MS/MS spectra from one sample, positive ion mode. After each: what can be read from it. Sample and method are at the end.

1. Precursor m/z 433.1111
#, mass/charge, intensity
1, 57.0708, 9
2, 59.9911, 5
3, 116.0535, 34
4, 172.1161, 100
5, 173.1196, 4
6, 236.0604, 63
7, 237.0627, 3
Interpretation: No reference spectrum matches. Tentative formulas, best first: C17H25N2O7S2+ 0.26. Low-mass fragments fit 57.0708 C4H9+. Elutes at 1935 s.

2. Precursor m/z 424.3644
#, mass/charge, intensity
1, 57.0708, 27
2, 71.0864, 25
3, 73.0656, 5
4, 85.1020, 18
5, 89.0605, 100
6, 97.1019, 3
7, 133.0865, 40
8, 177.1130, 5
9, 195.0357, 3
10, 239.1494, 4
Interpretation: Tentatively Laureth-5, CCCCCCCCCCCCOCCOCCOCCOCCOCCO or a related isomer (C22H46O6, [M+NH4]+). Likely class: Organooxygen compounds. Elutes at 2006 s.
Possible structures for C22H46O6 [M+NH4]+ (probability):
Laureth-5, CCCCCCCCCCCCOCCOCCOCCOCCOCCO 0.56
CCCCCC(C)CCCCCOCCOCCOCCOCCOCCO 0.07
CCCCCCCCC(C)CCOCCOCCOCCOCCOCCO 0.06
CCCCCCC(C)CCCCOCCOCCOCCOCCOCCO 0.03
other 0.28
Peak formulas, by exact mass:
57.0708 = C4H9+
71.0864 = C5H11+
73.0656 = C4H9O+
85.1020 = C6H13+

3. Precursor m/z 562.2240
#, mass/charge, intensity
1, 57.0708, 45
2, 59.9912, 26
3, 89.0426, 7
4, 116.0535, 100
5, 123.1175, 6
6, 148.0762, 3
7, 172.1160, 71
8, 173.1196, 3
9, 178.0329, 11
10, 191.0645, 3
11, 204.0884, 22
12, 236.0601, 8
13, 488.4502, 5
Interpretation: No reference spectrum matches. Tentative formulas, best first: C27H41KNO7S+ 0.13. Low-mass fragments fit 123.1175 C9H15+, 57.0708 C4H9+. Elutes at 2097 s.

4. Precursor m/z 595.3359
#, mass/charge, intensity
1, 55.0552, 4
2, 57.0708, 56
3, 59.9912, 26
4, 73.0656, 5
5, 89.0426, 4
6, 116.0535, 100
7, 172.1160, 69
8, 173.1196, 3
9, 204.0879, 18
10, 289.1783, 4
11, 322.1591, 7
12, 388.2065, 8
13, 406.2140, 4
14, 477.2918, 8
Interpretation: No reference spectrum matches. Formula: undetermined. Low-mass fragments fit 73.0656 C4H9O+, 57.0708 C4H9+. Elutes at 2115 s.

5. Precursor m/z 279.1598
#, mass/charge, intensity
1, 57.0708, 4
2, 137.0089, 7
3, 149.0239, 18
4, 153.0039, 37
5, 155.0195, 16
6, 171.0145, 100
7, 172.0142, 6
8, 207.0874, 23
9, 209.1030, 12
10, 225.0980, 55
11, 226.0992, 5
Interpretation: Ion formula C16H23O4+; adduct and structure open. Much of the strong signal is not assigned to this ion. Elutes at 1827 s.

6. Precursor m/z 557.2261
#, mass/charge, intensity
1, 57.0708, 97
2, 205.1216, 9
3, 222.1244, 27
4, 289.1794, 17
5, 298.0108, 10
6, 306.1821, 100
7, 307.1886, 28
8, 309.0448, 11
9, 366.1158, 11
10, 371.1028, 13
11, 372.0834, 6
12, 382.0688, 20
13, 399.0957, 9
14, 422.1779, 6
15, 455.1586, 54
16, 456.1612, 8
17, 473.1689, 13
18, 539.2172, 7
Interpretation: Best ion formula, uncertain: C28H37N4O4S2+. Elutes at 1771 s.
Peak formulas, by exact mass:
57.0708 = C4H9+
222.1244 = C11H16N3O2+
289.1794 = C14H29N2S2+
306.1821 = C16H24N3O3+
309.0448 = C15H9N4O2S+
366.1158 = C19H18N4O2S+•
371.1028 = C18H19N4OS2+
382.0688 = C19H16N3O2S2+
399.0957 = C19H19N4O2S2+
455.1586 = C23H27N4O2S2+
473.1689 = C23H29N4O3S2+ loss of C5H8O
539.2172 = C28H35N4O3S2+ loss of H2O

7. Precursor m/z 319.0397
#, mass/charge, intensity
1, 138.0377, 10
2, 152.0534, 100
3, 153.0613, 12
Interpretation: C15H15N2S3+; most likely C15H14N2S3 as [M+H]+. No structure assigned. Likely class: Benzothiazoles. Elutes at 1962 s.
Possible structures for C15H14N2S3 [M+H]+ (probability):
CN(C)c1ccc(SSc2nc3ccccc3s2)cc1 (in silico) 0.16
other 0.84
Peak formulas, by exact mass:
138.0377 = C7H8NS+
152.0534 = C8H10NS+
153.0613 = C8H11NS+•

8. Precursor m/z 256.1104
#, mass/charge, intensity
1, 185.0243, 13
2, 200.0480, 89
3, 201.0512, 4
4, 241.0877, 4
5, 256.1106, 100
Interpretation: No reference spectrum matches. Tentative formulas, best first: C13H19ClNO2+ 0.45. Losses from the precursor: C4H8 to 200.0480. Elutes at 1821 s.

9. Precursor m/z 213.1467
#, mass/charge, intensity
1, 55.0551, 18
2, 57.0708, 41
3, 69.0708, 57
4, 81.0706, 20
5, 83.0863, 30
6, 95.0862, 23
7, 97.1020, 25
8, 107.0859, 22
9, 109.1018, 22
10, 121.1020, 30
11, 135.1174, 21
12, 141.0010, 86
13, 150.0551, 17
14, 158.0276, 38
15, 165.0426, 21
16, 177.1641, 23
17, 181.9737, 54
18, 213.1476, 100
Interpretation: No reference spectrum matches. Formula: undetermined. Low-mass fragments fit 57.0708 C4H9+. Elutes at 1972 s.

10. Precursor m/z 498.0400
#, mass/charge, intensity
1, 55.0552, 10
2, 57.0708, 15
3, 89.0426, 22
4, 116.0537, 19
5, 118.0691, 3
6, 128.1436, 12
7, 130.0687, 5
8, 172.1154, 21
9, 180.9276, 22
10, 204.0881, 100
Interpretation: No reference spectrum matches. Tentative formulas, best first: C16H20NO13S2+ 0.09. Low-mass fragments fit 128.1436 C8H18N+, 57.0708 C4H9+, 55.0552 C4H7+. Elutes at 2083 s.

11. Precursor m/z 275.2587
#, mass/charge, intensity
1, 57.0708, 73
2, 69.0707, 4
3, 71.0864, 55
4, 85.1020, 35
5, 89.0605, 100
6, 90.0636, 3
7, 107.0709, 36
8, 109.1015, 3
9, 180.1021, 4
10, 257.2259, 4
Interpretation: Tentatively 2-(2-dodecoxyethoxy)ethanol, CCCCCCCCCCCCOCCOCCO or a related isomer (C16H34O3, [M+H]+). Likely class: Organooxygen compounds. Elutes at 2030 s.
Possible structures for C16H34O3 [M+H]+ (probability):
2-(2-dodecoxyethoxy)ethanol, CCCCCCCCCCCCOCCOCCO 0.45
other 0.55
Peak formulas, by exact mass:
57.0708 = C4H9+
71.0864 = C5H11+
85.1020 = C6H13+
107.0709 = C4H11O3+

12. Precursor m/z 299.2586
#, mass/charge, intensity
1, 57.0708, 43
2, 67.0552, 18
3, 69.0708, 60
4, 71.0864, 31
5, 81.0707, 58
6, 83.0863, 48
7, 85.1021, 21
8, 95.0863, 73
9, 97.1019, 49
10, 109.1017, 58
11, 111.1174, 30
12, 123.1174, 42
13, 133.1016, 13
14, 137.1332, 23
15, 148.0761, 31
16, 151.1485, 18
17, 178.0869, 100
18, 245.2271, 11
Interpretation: Ion formula C18H35O3+; adduct and structure open. Elutes at 2032 s.
Peak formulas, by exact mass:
57.0708 = C4H9+
67.0552 = C5H7+
69.0708 = C5H9+
71.0864 = C5H11+
81.0707 = C6H9+
83.0863 = C6H11+
85.1021 = C6H13+
95.0863 = C7H11+
97.1019 = C7H13+
109.1017 = C8H13+
111.1174 = C8H15+
123.1174 = C9H15+
133.1016 = C10H13+
137.1332 = C10H17+
151.1485 = C11H19+
245.2271 = C18H29+ loss of 3 H2O

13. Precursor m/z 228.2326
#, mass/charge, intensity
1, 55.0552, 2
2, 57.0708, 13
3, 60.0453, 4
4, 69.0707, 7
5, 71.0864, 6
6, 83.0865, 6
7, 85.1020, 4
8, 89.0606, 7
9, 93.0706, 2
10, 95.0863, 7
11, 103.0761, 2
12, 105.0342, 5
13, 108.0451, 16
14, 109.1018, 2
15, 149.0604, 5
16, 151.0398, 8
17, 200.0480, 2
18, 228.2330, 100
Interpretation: Best ion formula, uncertain: C14H30NO+. Elutes at 1836 s.
Possible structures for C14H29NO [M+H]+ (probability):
Tetradecanamide, CCCCCCCCCCCCCC(N)=O 0.07
1-aminotetradecan-2-one, CCCCCCCCCCCCC(=O)CN 0.03
other 0.90
Peak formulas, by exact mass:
55.0552 = C4H7+
57.0708 = C4H9+
60.0453 = C2H6NO+
69.0707 = C5H9+
71.0864 = C5H11+
83.0865 = C6H11+
85.1020 = C6H13+
93.0706 = C7H9+
95.0863 = C7H11+
109.1018 = C8H13+
228.2330 = C14H30NO+ precursor

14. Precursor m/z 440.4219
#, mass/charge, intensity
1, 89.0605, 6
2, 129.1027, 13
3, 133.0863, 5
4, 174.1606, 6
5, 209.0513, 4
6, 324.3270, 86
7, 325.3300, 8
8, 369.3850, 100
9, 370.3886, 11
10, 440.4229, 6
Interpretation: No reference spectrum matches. Tentative formulas, best first: C26H54N3O2+ 0.53. If right, neutral C26H53N3O2, [M+H]+. If C26H54N3O2+: fragments: 369.3850 C23H49N2O+, 324.3270 C21H42NO+, 174.1606 C8H20N3O+, 129.1027 C6H13N2O+. Elutes at 1890 s.

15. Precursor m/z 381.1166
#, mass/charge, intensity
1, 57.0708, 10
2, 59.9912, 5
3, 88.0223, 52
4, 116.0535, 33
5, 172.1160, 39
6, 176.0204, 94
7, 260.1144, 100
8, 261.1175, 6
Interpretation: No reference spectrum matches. Tentative formulas, best first: C14H25N2O6S2+ 0.15. Low-mass fragments fit 57.0708 C4H9+. Elutes at 1855 s.

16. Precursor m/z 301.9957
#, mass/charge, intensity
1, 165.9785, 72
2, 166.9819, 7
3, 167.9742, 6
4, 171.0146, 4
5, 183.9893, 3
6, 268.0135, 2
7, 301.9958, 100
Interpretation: C14H9N2S3+; most likely C14H8N2S3 as [M+H]+. No structure assigned. The selected precursor is its M+1 isotope peak. Elutes at 1764 s.

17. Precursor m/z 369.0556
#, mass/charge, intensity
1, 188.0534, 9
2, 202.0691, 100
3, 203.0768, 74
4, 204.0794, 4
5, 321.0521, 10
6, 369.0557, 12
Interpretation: C19H17N2S3+; most likely C19H16N2S3 as [M+H]+. No structure assigned. Likely class: Benzothiazoles. Elutes at 2155 s.
Peak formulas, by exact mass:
188.0534 = C11H10NS+
202.0691 = C12H12NS+
203.0768 = C12H13NS+•
369.0557 = C19H17N2S3+ precursor

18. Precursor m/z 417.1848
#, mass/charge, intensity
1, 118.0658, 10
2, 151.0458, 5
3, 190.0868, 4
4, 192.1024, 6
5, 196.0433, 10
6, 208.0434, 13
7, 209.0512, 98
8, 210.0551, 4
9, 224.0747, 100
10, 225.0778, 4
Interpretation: C22H29N2O4S+; most likely C22H28N2O4S as [M+H]+. No structure assigned. Elutes at 1934 s.
Peak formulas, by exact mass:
118.0658 = C8H8N+
190.0868 = C11H12NO2+
192.1024 = C11H14NO2+
196.0433 = C9H10NO2S+
208.0434 = C10H10NO2S+
209.0512 = C10H11NO2S+•
224.0747 = C11H14NO2S+

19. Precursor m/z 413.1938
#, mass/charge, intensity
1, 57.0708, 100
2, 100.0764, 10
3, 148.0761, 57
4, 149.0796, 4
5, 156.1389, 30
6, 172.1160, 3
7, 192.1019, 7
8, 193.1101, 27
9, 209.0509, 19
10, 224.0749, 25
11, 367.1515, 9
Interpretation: Best ion formula, uncertain: C22H30NaO6+. This ion alone may not settle the call. Much of the strong signal is not assigned to this ion. Elutes at 2117 s.

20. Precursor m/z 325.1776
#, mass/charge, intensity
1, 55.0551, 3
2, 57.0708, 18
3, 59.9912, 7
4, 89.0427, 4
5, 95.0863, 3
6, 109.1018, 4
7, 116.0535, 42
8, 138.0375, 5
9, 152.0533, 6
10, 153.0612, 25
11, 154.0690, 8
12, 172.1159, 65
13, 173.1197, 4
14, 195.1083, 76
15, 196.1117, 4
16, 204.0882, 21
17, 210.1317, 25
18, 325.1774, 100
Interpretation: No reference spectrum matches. Tentative formulas, best first: C17H29N2S2+ 0.50. If C17H29N2S2+: peaks explained: 210.1317 C12H20NS+, 204.0882 C9H18NS2+, 172.1159 C9H18NS+, 154.0690 C8H12NS+, 152.0533 C8H10NS+, 138.0375 C7H8NS+, 116.0535 C5H10NS+, 109.1018 C8H13+, 95.0863 C7H11+, 89.0427 C4H9S+, 59.9912 CH2NS+, 57.0708 C4H9+, 55.0551 C4H7+. Elutes at 2088 s.

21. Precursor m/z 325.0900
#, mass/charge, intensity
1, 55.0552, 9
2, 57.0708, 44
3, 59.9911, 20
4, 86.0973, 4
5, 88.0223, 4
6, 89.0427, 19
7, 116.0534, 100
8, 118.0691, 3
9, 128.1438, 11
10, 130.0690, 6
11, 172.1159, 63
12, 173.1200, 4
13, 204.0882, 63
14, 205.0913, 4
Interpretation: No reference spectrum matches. Tentative formulas, best first: C11H21N2O5S2+ 0.09. Low-mass fragments fit 57.0708 C4H9+, 55.0552 C4H7+. Elutes at 1871 s.

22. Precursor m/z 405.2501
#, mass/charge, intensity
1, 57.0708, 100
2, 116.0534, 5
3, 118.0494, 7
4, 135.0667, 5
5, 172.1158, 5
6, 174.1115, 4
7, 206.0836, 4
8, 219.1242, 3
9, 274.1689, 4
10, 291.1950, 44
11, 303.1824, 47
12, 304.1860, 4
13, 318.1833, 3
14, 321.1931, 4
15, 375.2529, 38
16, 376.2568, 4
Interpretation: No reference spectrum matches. Tentative formulas, best first: C21H33N4O4+ 0.23. Low-mass fragments fit 57.0708 C4H9+. Elutes at 1861 s.

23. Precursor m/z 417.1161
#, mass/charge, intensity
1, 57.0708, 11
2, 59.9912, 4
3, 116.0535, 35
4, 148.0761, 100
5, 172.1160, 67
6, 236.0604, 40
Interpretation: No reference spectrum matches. Tentative formulas, best first: C17H25N2O6S2+ 0.16. Low-mass fragments fit 57.0708 C4H9+. Elutes at 2137 s.

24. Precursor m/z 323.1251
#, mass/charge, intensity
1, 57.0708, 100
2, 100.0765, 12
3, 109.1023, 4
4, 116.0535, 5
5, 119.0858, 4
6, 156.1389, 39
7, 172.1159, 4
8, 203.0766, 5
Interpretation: Best ion formula, uncertain: C16H23N2OS2+. Elutes at 1768 s.
Possible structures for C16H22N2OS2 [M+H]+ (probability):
CCCCN(CCCC)C(=O)Sc1nc2ccccc2s1 (in silico) 0.11
CC(C)CN(CC(C)C)C(=O)Sc1nc2ccccc2s1 (in silico) 0.03
other 0.86
Peak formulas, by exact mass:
57.0708 = C4H9+
100.0765 = C5H10NO+
109.1023 = C8H13+
116.0535 = C5H10NS+
119.0858 = C9H11+
156.1389 = C9H18NO+
172.1159 = C9H18NS+

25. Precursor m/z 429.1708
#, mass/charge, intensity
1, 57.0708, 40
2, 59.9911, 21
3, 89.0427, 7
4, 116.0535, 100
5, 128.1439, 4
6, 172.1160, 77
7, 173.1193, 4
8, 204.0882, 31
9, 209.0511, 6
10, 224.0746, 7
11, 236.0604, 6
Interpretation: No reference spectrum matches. Tentative formulas, best first: C19H29N2O7S+ 0.16. Low-mass fragments fit 57.0708 C4H9+. Elutes at 2157 s.

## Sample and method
Source given for the study: environmental samples
Study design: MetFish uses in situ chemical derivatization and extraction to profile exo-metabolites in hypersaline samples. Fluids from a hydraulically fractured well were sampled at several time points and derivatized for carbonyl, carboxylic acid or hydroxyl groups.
Method: hydroxyl derivatization
Dataset: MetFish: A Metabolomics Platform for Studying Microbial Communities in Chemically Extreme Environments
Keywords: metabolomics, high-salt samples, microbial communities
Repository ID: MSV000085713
